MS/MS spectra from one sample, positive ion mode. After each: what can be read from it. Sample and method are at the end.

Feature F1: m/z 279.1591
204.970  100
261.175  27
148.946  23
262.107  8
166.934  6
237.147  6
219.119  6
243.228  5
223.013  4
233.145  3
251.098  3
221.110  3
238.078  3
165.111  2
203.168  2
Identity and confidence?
Composition C16H23O4+; not identified further. This scan alone may not settle the call. Much of the strong signal is not assigned to this ion. Retention time: 973 s.

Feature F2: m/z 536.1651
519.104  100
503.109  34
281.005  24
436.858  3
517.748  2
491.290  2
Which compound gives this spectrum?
Reads as siloxane background ion. This scan alone may not settle the call. Retention time: 965 s.

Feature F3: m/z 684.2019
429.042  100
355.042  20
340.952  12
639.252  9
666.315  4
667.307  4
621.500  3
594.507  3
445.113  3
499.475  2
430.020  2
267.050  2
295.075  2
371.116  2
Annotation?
Reads as siloxane background ion. This scan alone may not settle the call. Retention time: 990 s.

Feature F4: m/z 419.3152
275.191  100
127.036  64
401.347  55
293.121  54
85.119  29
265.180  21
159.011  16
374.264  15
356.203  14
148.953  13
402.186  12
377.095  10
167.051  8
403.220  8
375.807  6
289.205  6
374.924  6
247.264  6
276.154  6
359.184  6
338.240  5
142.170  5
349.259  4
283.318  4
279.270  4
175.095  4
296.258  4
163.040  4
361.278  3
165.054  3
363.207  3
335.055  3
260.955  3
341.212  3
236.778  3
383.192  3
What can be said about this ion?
Ion formula probably C26H43O4+. This scan alone may not settle the call. Much of the strong signal is not assigned to this ion. Retention time: 993 s.

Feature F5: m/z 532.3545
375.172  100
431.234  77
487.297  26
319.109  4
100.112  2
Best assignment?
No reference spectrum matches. Formula candidates: C31H51NO4P+ (score 0.36, explains 100%). Losses from the precursor: C2H7N to 487.297. Retention time: 994 s.

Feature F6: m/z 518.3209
459.248  100 [C21H41NaO7P+]
146.982  73 [C2H5NaO4P+]
313.274  38 [C19H37O3+]
518.321  31 [C24H50NNaO7P+ (precursor)]
335.256  2
104.107  2
Which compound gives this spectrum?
Likely formula C24H50NO7P ([M+Na]+, ion C24H50NNaO7P+). Retention time: 988 s.

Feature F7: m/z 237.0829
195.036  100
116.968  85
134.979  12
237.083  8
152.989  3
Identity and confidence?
Reads as calcium adduct ion (CaC8H21O3S+). Retention time: 942 s.

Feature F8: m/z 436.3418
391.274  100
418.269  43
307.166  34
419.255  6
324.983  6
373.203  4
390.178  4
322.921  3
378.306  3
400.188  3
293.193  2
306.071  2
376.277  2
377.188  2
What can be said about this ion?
Ion formula probably C26H46NO4+. Retention time: 984 s.

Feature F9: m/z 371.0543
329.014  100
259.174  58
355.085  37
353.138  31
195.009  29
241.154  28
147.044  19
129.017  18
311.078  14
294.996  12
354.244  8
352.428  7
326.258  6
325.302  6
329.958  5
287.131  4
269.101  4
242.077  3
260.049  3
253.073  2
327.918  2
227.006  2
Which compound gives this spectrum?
Reads as metal adduct ion. This scan alone may not settle the call. Retention time: 998 s.

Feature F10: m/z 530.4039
389.289  100 [C21H41O6+]
485.360  67
359.206  12 [C18H31O7+]
389.898  5
512.359  3
291.309  2
Identity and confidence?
Ion formula probably C29H56NO7+. This scan alone may not settle the call. Retention time: 949 s.

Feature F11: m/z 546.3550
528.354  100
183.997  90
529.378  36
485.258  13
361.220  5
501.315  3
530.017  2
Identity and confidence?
Ion formula probably C28H53NO7P+. This scan alone may not settle the call. Much of the strong signal is not assigned to this ion. Retention time: 960 s.

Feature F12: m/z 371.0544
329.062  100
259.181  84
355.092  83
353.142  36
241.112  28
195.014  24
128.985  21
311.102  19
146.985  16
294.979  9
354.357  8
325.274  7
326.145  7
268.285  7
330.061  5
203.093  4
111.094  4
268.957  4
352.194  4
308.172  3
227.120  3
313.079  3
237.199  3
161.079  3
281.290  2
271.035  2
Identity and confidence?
Reads as metal adduct ion. This scan alone may not settle the call. Retention time: 939 s.

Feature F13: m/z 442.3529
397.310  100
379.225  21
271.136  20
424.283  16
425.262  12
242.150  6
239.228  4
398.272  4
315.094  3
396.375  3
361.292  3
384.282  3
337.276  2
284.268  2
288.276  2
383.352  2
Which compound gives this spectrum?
Ion formula probably C25H48NO5+. This scan alone may not settle the call. Much of the strong signal is not assigned to this ion. Retention time: 992 s.

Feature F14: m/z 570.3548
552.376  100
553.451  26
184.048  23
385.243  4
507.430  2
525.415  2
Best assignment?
Composition C30H53NO7P+; not identified further. This scan alone may not settle the call. Much of the strong signal is not assigned to this ion. Retention time: 952 s.

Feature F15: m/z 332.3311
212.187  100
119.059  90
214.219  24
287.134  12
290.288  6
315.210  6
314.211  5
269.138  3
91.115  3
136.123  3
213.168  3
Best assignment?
Composition C23H42N+; not identified further. This scan alone may not settle the call. Much of the strong signal is not assigned to this ion. Retention time: 942 s.

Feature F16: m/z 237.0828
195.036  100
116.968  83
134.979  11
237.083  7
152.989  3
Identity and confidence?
Reads as calcium adduct ion (CaC8H21O3S+). Retention time: 1003 s.

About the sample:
Species: Mus musculus
Mass spectrometer: LTQ Orbitrap Velos Pro
Preparation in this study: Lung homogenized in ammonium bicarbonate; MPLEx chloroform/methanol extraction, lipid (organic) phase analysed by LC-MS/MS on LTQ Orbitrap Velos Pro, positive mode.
Sample metadata: material: lung; time: 2 days; method: lipidomics LC-MS/MS positive mode, LTQ Orbitrap Velos Pro
Project: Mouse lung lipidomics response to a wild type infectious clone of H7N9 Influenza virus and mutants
